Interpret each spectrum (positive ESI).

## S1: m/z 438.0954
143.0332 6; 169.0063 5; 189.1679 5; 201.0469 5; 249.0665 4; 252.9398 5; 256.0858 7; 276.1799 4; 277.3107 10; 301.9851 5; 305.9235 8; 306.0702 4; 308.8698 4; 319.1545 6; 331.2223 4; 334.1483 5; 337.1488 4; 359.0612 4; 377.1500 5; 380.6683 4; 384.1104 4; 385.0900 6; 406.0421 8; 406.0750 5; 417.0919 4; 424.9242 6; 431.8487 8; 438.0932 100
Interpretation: The ion is C16H21N3NaO8S+. Another ion of the same compound would help confirm this. Retention 2.0 min.

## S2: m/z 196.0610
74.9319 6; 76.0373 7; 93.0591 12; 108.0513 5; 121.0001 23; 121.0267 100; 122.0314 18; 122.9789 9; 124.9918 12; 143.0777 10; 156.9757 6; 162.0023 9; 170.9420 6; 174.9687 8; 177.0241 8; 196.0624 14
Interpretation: The ion is C9H10NO4+. A better scan would help confirm this. Some main peaks are unassigned, so the spectrum may be mixed. Retention 2.2 min.

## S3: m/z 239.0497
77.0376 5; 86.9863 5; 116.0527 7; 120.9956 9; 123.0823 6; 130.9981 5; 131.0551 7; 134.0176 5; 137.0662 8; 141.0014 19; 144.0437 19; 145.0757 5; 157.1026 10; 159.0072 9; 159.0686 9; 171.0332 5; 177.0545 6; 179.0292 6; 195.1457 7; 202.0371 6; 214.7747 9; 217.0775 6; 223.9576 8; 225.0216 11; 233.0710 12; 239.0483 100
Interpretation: Mass differences fit C2H4O2 to 179.0292. By mass alone: 145.0757 C9H9N2+. Retention 3.5 min.

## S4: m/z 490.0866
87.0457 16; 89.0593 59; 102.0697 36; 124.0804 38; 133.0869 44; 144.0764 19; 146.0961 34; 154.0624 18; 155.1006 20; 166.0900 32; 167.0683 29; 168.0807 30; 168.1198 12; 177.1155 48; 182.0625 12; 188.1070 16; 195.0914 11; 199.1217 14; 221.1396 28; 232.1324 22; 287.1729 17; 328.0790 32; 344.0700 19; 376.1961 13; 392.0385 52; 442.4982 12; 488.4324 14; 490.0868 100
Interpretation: By mass alone: 146.0961 C10H12N+, 144.0764 C5H10N3O2+, 89.0593 C4H9O2+. Retention 4.2 min.

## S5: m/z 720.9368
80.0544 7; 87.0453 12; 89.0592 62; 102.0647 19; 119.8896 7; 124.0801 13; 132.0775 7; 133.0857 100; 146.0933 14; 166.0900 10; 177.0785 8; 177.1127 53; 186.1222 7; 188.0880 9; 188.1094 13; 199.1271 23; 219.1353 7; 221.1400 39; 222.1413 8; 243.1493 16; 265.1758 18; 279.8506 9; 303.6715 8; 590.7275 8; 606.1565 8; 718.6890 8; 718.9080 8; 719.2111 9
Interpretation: By mass alone: 89.0592 C4H9O2+. Retention 4.2 min.

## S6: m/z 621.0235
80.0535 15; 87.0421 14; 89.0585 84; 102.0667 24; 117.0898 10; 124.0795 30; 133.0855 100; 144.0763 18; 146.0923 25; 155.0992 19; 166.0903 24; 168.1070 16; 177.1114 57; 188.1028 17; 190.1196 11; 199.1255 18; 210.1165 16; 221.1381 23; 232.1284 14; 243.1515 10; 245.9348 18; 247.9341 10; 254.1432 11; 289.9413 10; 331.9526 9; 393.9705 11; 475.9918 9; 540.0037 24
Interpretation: By mass alone: 146.0923 C5H12N3O2+, 144.0763 C5H10N3O2+. Retention 4.3 min.

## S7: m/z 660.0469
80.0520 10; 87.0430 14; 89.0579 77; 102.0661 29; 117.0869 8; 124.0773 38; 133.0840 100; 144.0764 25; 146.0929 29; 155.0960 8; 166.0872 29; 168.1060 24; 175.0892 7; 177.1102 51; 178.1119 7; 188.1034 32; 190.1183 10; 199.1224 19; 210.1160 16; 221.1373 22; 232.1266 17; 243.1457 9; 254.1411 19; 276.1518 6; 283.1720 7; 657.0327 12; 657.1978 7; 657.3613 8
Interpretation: By mass alone: 144.0764 C5H10N3O2+, 102.0661 C3H8N3O+. Retention 4.4 min.

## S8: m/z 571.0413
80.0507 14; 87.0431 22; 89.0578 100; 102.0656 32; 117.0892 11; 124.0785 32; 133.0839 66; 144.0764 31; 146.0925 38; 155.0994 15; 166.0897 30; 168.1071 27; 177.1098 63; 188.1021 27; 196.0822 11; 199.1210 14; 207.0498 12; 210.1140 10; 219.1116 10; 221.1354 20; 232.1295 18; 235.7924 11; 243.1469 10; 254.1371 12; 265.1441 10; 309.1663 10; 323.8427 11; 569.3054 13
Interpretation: By mass alone: 146.0925 C5H12N3O2+, 144.0764 C5H10N3O2+, 102.0656 C3H8N3O+. Retention 4.4 min.

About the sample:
Sample origin: Homo sapiens
Mass spectrometer: impact
Clinical group: healthy
Material: feces
Extract: ethanol-water (9:1)
Method: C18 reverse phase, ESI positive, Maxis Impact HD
Time: day 18
Title: Malawi Legume Study
